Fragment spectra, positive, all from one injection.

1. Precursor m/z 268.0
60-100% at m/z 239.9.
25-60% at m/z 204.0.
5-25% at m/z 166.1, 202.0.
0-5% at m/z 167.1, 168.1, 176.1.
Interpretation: Reads as inorganic or metal-containing ion. A better scan would help confirm this. Confidence 0.78. RT = 41 s Collision energy 35.

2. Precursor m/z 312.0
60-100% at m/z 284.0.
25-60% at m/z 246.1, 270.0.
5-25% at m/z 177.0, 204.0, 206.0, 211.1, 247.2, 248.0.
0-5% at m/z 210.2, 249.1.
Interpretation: Reads as inorganic or metal-containing ion. A better scan would help confirm this. Confidence 0.78. RT = 43 s Collision energy 35.

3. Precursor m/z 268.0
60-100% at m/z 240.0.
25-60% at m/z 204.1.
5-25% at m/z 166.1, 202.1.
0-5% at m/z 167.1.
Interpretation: Reads as inorganic or metal-containing ion. A better scan would help confirm this. Confidence 0.78. RT = 43 s Collision energy 35.

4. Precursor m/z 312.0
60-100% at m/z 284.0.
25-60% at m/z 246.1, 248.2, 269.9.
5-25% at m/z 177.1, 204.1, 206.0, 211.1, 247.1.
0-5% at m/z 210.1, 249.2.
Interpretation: Reads as inorganic or metal-containing ion. A better scan would help confirm this. Confidence 0.78. RT = 44 s Collision energy 35.

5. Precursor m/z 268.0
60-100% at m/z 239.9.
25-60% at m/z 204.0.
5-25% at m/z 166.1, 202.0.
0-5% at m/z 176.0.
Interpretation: Reads as inorganic or metal-containing ion. A better scan would help confirm this. Confidence 0.78. RT = 45 s Collision energy 35.

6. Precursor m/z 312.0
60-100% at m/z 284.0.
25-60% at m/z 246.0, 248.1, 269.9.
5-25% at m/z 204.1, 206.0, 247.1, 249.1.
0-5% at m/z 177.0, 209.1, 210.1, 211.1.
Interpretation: Reads as inorganic or metal-containing ion. A better scan would help confirm this. Confidence 0.78. RT = 46 s Collision energy 35.

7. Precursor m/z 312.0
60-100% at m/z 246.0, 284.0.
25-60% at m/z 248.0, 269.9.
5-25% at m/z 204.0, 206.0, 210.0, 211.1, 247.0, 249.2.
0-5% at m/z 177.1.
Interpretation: Reads as inorganic or metal-containing ion. A better scan would help confirm this. Confidence 0.78. RT = 48 s Collision energy 35.

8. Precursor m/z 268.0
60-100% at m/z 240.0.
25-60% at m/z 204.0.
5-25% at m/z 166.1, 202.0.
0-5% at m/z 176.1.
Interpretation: Reads as inorganic or metal-containing ion. A better scan would help confirm this. Confidence 0.77. RT = 48 s Collision energy 35.

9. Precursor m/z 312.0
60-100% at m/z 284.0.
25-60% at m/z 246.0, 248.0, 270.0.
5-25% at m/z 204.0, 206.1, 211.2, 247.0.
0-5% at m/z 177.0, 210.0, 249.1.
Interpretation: Reads as inorganic or metal-containing ion. A better scan would help confirm this. Confidence 0.78. RT = 49 s Collision energy 35.

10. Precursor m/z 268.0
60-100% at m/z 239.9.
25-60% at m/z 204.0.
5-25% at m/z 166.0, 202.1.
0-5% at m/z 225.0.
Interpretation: Reads as inorganic or metal-containing ion. Confidence 0.80. RT = 49 s Collision energy 35.

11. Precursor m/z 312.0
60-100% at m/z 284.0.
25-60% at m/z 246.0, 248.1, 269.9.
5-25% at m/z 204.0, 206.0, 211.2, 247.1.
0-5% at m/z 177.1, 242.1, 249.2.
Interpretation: Reads as inorganic or metal-containing ion. A better scan would help confirm this. Confidence 0.78. RT = 51 s Collision energy 35.

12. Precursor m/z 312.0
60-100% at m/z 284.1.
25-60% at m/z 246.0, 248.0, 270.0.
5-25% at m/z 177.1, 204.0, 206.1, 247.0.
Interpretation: Reads as inorganic or metal-containing ion. A better scan would help confirm this. Confidence 0.78. RT = 53 s Collision energy 35.

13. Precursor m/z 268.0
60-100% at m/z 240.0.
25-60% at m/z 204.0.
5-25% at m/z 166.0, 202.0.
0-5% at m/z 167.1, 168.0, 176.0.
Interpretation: Reads as inorganic or metal-containing ion. A better scan would help confirm this. Confidence 0.78. RT = 53 s Collision energy 35.

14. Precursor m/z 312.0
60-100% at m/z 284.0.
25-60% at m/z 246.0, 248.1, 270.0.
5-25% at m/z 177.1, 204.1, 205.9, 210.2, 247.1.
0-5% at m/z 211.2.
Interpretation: Reads as inorganic or metal-containing ion. A better scan would help confirm this. Confidence 0.78. RT = 54 s Collision energy 35.

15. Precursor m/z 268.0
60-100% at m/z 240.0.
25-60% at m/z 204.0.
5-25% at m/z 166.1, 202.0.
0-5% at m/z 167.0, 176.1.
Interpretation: Reads as inorganic or metal-containing ion. A better scan would help confirm this. Confidence 0.78. RT = 55 s Collision energy 35.

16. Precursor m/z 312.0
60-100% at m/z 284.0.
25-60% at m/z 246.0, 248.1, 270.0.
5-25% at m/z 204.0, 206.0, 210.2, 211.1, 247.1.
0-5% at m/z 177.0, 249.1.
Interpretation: Reads as inorganic or metal-containing ion. A better scan would help confirm this. Confidence 0.78. RT = 56 s Collision energy 35.

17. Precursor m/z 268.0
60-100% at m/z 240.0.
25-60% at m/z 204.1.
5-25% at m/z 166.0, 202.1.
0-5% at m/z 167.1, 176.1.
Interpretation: Reads as inorganic or metal-containing ion. A better scan would help confirm this. Confidence 0.78. RT = 56 s Collision energy 35.

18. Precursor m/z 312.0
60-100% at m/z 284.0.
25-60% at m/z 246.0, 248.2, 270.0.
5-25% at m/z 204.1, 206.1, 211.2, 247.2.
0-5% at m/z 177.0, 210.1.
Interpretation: Reads as inorganic or metal-containing ion. A better scan would help confirm this. Confidence 0.78. RT = 58 s Collision energy 35.

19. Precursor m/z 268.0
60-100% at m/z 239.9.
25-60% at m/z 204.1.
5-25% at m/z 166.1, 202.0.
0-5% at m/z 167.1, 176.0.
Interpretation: Reads as inorganic or metal-containing ion. A better scan would help confirm this. Confidence 0.78. RT = 58 s Collision energy 35.

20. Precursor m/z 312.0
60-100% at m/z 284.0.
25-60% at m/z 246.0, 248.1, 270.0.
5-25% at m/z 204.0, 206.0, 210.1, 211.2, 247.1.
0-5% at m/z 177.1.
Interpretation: Reads as inorganic or metal-containing ion. A better scan would help confirm this. Confidence 0.78. RT = 59 s Collision energy 35.

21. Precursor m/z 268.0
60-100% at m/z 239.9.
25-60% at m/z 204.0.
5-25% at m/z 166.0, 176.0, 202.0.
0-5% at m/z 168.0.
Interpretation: Reads as inorganic or metal-containing ion. A better scan would help confirm this. Confidence 0.78. RT = 59 s Collision energy 35.

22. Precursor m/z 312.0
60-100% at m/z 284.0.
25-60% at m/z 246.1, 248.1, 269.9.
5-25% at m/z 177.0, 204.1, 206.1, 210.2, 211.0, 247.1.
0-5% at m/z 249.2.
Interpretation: Reads as inorganic or metal-containing ion. A better scan would help confirm this. Confidence 0.78. RT = 61 s Collision energy 35.

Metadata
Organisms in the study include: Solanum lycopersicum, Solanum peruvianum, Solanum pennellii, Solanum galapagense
Instrument: LTQ-FT (Thermo Fisher Scientific)
This injection: cultivar: Furikoma; organism: Solanum lycopersicum; tissue: fruit
Project: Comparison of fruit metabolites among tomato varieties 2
